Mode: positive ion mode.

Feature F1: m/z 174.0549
strong (>30%): 128.0492 [C9H6N+ (loss of CH2O2)] 146.0598 [C9H8NO+ (loss of CO)]
medium (5-30%): 129.0518 147.0631
-> [M+H]+ of C10H7NO2; best candidate, uncertain: 2-quinolinecarboxylic acid, O=C(O)c1ccc2ccccc2n1. Retention time: 1.4 min.
Candidates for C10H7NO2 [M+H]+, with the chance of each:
  2-quinolinecarboxylic acid, O=C(O)c1ccc2ccccc2n1: 64%
  something else: 36%

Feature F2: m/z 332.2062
strong (>30%): 272.1866 [C14H26NO4+ (loss of C2H4O2)]
medium (5-30%): 100.0764 [C5H10NO+] 101.0605 [C5H9O2+] 109.1012 [C8H13+] 133.1012 [C10H13+] 137.0961 [C9H13O+] 149.0596 [C9H9O2+] 172.1330 [C9H18NO2+] 233.0912 236.1647 [C14H22NO2+ (loss of C2H8O4)] 249.0659 273.1878 330.2238 332.2067 [C16H30NO6+ precursor]
-> C16H30NO6+; most likely C16H29NO6 as [M+H]+. No structure assigned. Retention time: 3.1 min.

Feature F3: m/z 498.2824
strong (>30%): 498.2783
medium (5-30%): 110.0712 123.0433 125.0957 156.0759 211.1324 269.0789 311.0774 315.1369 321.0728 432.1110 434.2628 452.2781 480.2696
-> Mass differences fit H2O to 480.2696, CH2O2 to 452.2781, CH2O2 + H2O to 434.2628. Ranked ion formulas (unconfirmed): C24H40N3O8+ (score 0.55, explains 73%). If right, neutral C24H39N3O8, [M+H]+. Assuming C24H40N3O8+: fragment formulas: 480.2696 C24H38N3O7+, 452.2781 C23H38N3O6+, 434.2628 C23H36N3O5+, 311.0774 C14H15O8+, 211.1324 C12H19O3+, 156.0759 C6H10N3O2+, 125.0957 C8H13O+, 110.0712 C5H8N3+. Retention time: 3.2 min.

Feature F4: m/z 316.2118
strong (>30%): 102.0915 [C5H12NO+] 123.1169 [C9H15+]
medium (5-30%): 81.0709 [C6H9+] 84.0815 [C5H10N+] 103.0928 115.0382 [C5H7O3+] 128.1060 [C7H14NO+] 149.0591 [C9H9O2+] 161.0611 184.1714 243.0582 316.2105 [C16H30NO5+ precursor]
weak (<5%): 169.0677 309.0272
-> C16H30NO5+; most likely C16H29NO5 as [M+H]+. No structure assigned. Likely class: Fatty Acyls. Retention time: 2.6 min.
Candidates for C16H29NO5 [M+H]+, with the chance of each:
  COC(=O)CCC(=O)OCCN1C(C)(C)CC(O)CC1(C)C: 11%
  CC1(C)CC(OC(=O)CCCC(=O)O)CC(C)(C)N1CCO (in silico): 3%
  COC(=O)CCC(=O)OC1CC(C)(C)N(CCO)C(C)(C)C1 (in silico): 3%
  something else: 83%

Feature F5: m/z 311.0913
strong (>30%): 247.0753 [C17H11O2+ (loss of CH2O2 + H2O)]
medium (5-30%): 107.0492 [C7H7O+] 145.0643 [C10H9O+] 191.0862 [C15H11+] 211.0747 [C14H11O2+] 219.0800 [C16H11O+ (loss of C2H4O4)] 237.0908 [C16H13O2+ (loss of C2H2O3)] 248.0788 265.0858 [C17H13O3+ (loss of CH2O2)] 275.0701 [C18H11O3+ (loss of 2 H2O)]
weak (<5%): 221.0953 [C16H13O+ (loss of C2H2O4)] 231.0810 [C17H11O+ (loss of CH4O4)] 249.0885 311.0912 [C18H15O5+ precursor]
-> C18H15O5+; most likely C18H14O5 as [M+H]+. No structure assigned. Retention time: 3.5 min.

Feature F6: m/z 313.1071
strong (>30%): 221.0958 [C16H13O+ (loss of C2H4O4)] 225.0910 [C15H13O2+ (loss of C3H4O3)] 249.0910 [C17H13O2+ (loss of CH2O2 + H2O)] 267.1014 [C17H15O3+ (loss of CH2O2)]
medium (5-30%): 107.0490 [C7H7O+] 173.0599 [C11H9O2+] 197.0961 [C14H13O+] 207.0807 [C15H11O+] 210.0676 250.0940 253.0859 [C16H13O3+ (loss of C2H4O2)] 268.1052 277.0858 [C18H13O3+ (loss of 2 H2O)] 295.0967 [C18H15O4+ (loss of H2O)]
-> C18H17O5+; most likely C18H16O5 as [M+H]+. No structure assigned. Retention time: 3.7 min.

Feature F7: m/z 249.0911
strong (>30%): 231.0804 [C17H11O+ (loss of H2O)]
medium (5-30%): 123.0449 124.0862 160.1232 202.0790 203.0858 [C16H11+ (loss of CH2O2)] 204.0959 206.0754 207.0797 [C15H11O+ (loss of C2H2O)] 219.0799 [C16H11O+ (loss of CH2O)] 220.0851 221.0956 [C16H13O+ (loss of CO)] 232.0834 249.0896 [C17H13O2+ precursor]
-> C17H13O2+; most likely C17H12O2 as [M+H]+. No structure assigned. Retention time: 3.7 min.
Candidates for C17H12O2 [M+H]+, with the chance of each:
  3,3'-spirobi[indene]-4,4'-diol, Oc1cccc2c1C1(C=C2)C=Cc2cccc(O)c21: 8%
  10,12-dihydrobenzo[b]xanthen-9-one, O=C1C=Cc2cc3c(cc2C1)Cc1ccccc1O3: 6%
  something else: 86%

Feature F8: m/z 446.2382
strong (>30%): 102.0911 [C5H12NO+]
medium (5-30%): 84.0810 [C5H10N+] 103.0932 123.1171 [C9H15+] 128.1065 [C7H14NO+] 145.0507 [C6H9O4+] 184.1701 [C11H22NO+] 295.1496 446.2345 [C21H36NO9+ precursor]
weak (<5%): 109.0648 [C7H9O+] 133.1019 182.0835 230.1199 315.0634
-> Ion formula probably C21H36NO9+. Retention time: 3.0 min.
Candidates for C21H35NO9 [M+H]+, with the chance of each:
  CC1(C)CC(OC(=O)CCC(=O)OCCOC(=O)CCC(=O)O)CC(C)(C)N1CCO (in silico): 21%
  something else: 79%

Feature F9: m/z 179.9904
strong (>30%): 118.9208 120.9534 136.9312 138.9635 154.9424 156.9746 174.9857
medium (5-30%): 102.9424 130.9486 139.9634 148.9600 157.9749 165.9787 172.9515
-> Reads as inorganic or metal-containing ion. Retention time: 0.2 min.

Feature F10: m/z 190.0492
strong (>30%): 144.0447 [C9H6NO+ (loss of CH2O2)] 162.0550 [C9H8NO2+ (loss of CO)]
medium (5-30%): 89.0386 [C7H5+] 116.0503 [C8H6N+ (loss of C2H2O3)] 145.0475 163.0574
-> [M+H]+ of C10H7NO3; a weak lead is Kynurenic acid, O=C(O)c1cc(=O)c2ccccc2[nH]1 or something close to it. Likely class: Quinolines and derivatives. Retention time: 1.6 min.
Candidates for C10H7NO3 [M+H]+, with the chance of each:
  Kynurenic acid, O=C(O)c1cc(=O)c2ccccc2[nH]1: 46%
  8-hydroxy-2-quinolinecarboxylic acid, O=C(O)c1ccc2cccc(O)c2n1: 5%
  something else: 49%

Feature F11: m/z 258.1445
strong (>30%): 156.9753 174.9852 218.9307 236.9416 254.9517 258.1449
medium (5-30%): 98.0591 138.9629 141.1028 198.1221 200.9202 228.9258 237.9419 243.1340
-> Ion formula probably C11H20N3O4+. A better scan would help confirm this. Much of the strong signal is not assigned to this ion. Retention time: 0.3 min.

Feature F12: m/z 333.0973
strong (>30%): 241.0873 [C15H13O3+ (loss of C2H4O4)]
medium (5-30%): 107.0487 [C7H7O+] 123.0447 163.0368 171.0807 [C12H11O+] 195.0790 [C14H11O+] 198.0687 213.0909 [C14H13O2+] 223.0772 226.0609 242.0909 257.0467 269.0793 [C16H13O4+ (loss of CH2O2 + H2O)] 287.0896 [C16H15O5+ (loss of CH2O2)]
-> Ion formula probably C17H17O7+. A better scan would help confirm this. Retention time: 3.0 min.

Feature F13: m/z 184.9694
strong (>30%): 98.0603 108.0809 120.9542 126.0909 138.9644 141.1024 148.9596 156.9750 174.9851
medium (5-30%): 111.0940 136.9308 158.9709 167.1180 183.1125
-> Reads as inorganic or metal-containing ion. A better scan would help confirm this. Retention time: 0.2 min.

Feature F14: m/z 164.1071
strong (>30%): 91.0545 [C7H7+ (loss of C3H7NO)] 103.0543 [C8H7+ (loss of C2H7NO)] 120.0805 [C8H10N+ (loss of C2H4O)] 147.0805 [C10H11O+ (loss of NH3)]
medium (5-30%): 79.0564 107.0500 [C7H7O+ (loss of C3H7N)] 118.0640 [C8H8N+ (loss of C2H6O)] 119.0483 [C8H7O+ (loss of C2H7N)] 119.0834 128.0636 132.0572 134.0585 135.0680 164.1060 [C10H14NO+ precursor]
-> C10H14NO+; most likely C10H13NO as [M+H]+. No structure assigned. Retention time: 0.5 min.

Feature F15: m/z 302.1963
strong (>30%): 102.0915 [C5H12NO+] 123.1170 [C9H15+]
medium (5-30%): 81.0705 [C6H9+] 84.0801 [C5H10N+] 103.0944 124.1199 128.1088 302.1951 [C15H28NO5+ precursor]
-> [M+H]+ of C15H27NO5; best candidate, uncertain: CC1(C)CC(OC(=O)CCC(=O)O)CC(C)(C)N1CCO. Retention time: 1.0 min.
Candidates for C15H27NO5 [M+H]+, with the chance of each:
  CC1(C)CC(OC(=O)CCC(=O)O)CC(C)(C)N1CCO: 66%
  CC1(C)CC(O)CC(C)(C)N1CCOC(=O)CCC(=O)O: 5%
  CCON1C(C)(C)CC(OC(=O)CCC(=O)O)CC1(C)C: 4%
  CC(O)N1C(C)(C)CC(OC(=O)CCC(=O)O)CC1(C)C: 3%
  something else: 22%

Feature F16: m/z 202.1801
strong (>30%): 102.0912 [C5H12NO+] 202.1794 [C11H24NO2+ precursor]
medium (5-30%): 84.0813 [C5H10N+] 85.0650 [C5H9O+] 103.0955 120.9534 123.1171 [C9H15+ (loss of C2H9NO2)] 138.9647 142.0854 156.9757 174.9849 179.9902
weak (<5%): 126.0912 155.1183
-> [M+H]+ of C11H23NO2; best candidate, uncertain: 4-Hydroxy-1-(2-hydroxyethyl)-2,2,6,6-tetramethylpiperidine, CC1(C)CC(O)CC(C)(C)N1CCO. Retention time: 0.3 min.
Candidates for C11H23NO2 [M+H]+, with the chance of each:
  4-Hydroxy-1-(2-hydroxyethyl)-2,2,6,6-tetramethylpiperidine, CC1(C)CC(O)CC(C)(C)N1CCO: 51%
  1-(2-hydroxyethyl)-2,2,5,5-tetramethylpiperidin-4-ol, CC1(C)CN(CCO)C(C)(C)CC1O: 3%
  something else: 46%

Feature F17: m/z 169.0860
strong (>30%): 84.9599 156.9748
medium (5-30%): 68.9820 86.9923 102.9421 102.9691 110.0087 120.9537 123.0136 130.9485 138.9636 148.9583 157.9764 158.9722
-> Ion formula probably C9H13O3+. A better scan would help confirm this. Much of the strong signal is not assigned to this ion. Retention time: 0.2 min.

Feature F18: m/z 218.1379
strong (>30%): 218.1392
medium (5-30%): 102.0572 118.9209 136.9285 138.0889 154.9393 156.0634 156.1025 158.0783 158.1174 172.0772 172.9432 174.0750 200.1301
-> Ion formula probably C10H20NO4+. Retention time: 0.3 min.

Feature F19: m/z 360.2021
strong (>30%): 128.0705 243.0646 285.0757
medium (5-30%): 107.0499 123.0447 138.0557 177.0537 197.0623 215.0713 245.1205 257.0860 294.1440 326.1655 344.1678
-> The ion is C17H30NO7+. A better scan would help confirm this. Much of the strong signal is not assigned to this ion. Retention time: 3.2 min.

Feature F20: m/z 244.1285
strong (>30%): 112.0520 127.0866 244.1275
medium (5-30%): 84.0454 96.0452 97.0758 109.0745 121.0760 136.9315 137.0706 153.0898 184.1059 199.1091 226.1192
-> Mass differences fit C2H4O2 to 184.1059. Ranked ion formulas (unconfirmed): C10H18N3O4+ (score 0.71, explains 68%). If right, neutral C10H17N3O4, [M+H]+. Assuming C10H18N3O4+: peaks explained: 226.1192 C10H16N3O3+, 199.1091 C9H15N2O3+, 137.0706 C7H9N2O+, 127.0866 C6H11N2O+, 121.0760 C7H9N2+, 97.0758 C5H9N2+, 96.0452 C5H6NO+, 84.0454 C4H6NO+. Retention time: 0.3 min.

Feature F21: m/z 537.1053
strong (>30%): 415.0806 [C24H15O7+] 431.0774 [C24H15O8+]
medium (5-30%): 369.0749 [C23H13O5+] 397.0704 [C24H13O6+] 413.0650 [C24H13O7+] 416.0870 432.0806 441.0605 [C25H13O8+ (loss of C2H8O4)] 457.0941 [C26H17O8+ (loss of CH4O4)] 459.0739 [C25H15O9+ (loss of C2H6O3)] 483.0706 [C27H15O9+ (loss of 3 H2O)] 501.0855 [C27H17O10+ (loss of 2 H2O)]
weak (<5%): 433.0812 460.0757
-> C27H21O12+; most likely C27H20O12 as [M+H]+. No structure assigned. Retention time: 2.8 min.

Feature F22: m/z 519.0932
strong (>30%): 431.0772 [C24H15O8+ (loss of C3H4O3)]
medium (5-30%): 369.0786 371.0968 397.0714 [C24H13O6+] 398.0738 413.0762 415.0834 [C24H15O7+] 416.0836 432.0717 433.0779 455.0787 [C26H15O8+ (loss of CH2O2 + H2O)] 459.0775 483.0768 501.0898
-> Ion formula probably C27H19O11+. This ion alone may not settle the call. Retention time: 2.8 min.

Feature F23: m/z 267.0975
strong (>30%): 150.0548 [C8H8NO2+] 152.0573
medium (5-30%): 94.0647 [C6H8N+] 122.0587 [C7H8NO+] 123.0805 [C8H11O+] 135.0293 [C4H7O5+] 136.0624 136.9292 137.0462 151.0594 201.1299
weak (<5%): 119.0490 [C8H7O+] 131.0549 164.0676
-> Ion formula probably C12H15N2O5+. A better scan would help confirm this. Retention time: 0.4 min.

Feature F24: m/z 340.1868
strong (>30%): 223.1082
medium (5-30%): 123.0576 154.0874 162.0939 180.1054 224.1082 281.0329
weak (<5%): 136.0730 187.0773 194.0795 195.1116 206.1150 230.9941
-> Fragments with one fitting formula: 154.0874 C8H12NO2+. Ranked ion formulas (unconfirmed): C16H26N3O5+ (score 0.19, explains 61%). Retention time: 2.5 min.

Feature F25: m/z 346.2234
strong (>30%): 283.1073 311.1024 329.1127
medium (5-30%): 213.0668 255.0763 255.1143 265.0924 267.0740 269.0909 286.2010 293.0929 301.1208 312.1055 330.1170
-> Ion formula probably C17H32NO6+. A better scan would help confirm this. Much of the strong signal is not assigned to this ion. Retention time: 3.4 min.

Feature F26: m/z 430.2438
strong (>30%): 216.1231 [C10H18NO4+]
medium (5-30%): 115.0385 [C5H7O3+ from *C(=O)CCC(=O)OC] 123.1165 [C9H15+] 159.0663 [C7H11O4+ from *CCOC(=O)CCC(=O)OC] 217.1244 242.1367 [C12H20NO4+] 430.2403 [C21H36NO8+ precursor]
weak (<5%): 84.0814 102.0913 [C5H12NO+] 160.0692 176.0923 [C7H14NO4+]
-> [M+H]+ of C21H35NO8, probably COC(=O)CCC(=O)OCCN1C(C)(C)CC(OC(=O)CCC(=O)OC)CC1(C)C. Likely class: Carboxylic acids and derivatives. Retention time: 3.5 min.
Candidates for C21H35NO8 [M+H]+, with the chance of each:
  COC(=O)CCC(=O)OCCN1C(C)(C)CC(OC(=O)CCC(=O)OC)CC1(C)C: 77%
  something else: 23%

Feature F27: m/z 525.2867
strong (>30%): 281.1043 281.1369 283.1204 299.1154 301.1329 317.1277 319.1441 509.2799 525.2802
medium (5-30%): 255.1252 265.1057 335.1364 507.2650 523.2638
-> No annotation. Retention time: 3.3 min.

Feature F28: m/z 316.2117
strong (>30%): 84.0811 [C5H10N+] 112.0761 [C6H10NO+] 130.0861 [C6H12NO2+]
medium (5-30%): 101.0582 123.0439 131.0867 207.0797 225.0895 235.0773 242.0829 251.0717 255.0693 256.0685 316.2122 [C16H30NO5+ precursor]
-> Ion formula probably C16H30NO5+. Retention time: 3.2 min.

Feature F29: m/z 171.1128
strong (>30%): 111.0917 [C6H11N2+ (loss of C2H4O2)] 171.1127 [C8H15N2O2+ precursor]
medium (5-30%): 82.0657 [C5H8N+ (loss of C3H7NO2)] 84.0818 [C5H10N+ (loss of C3H5NO2)] 97.0754 [C5H9N2+ (loss of C3H6O2)] 108.0437 [C6H6NO+ (loss of C2H9NO)] 125.1062 [C7H13N2+ (loss of CH2O2)] 126.0546 [C6H8NO2+ (loss of C2H7N)] 126.1145 127.0881 130.0845 134.0600 138.9630 156.9753
-> C8H15N2O2+; most likely C8H14N2O2 as [M+H]+. No structure assigned. Retention time: 0.3 min.

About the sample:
Organism or sample type: Ceratotherium simum simum
MS platform: maXis
Study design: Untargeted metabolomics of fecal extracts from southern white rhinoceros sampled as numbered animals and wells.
Sample: extract: methanol; material: feces; method: C18 RP-UHPLC, positive mode, Bruker maXis Impact
Title: SD Zoo - TheWilds - Maxis
Repository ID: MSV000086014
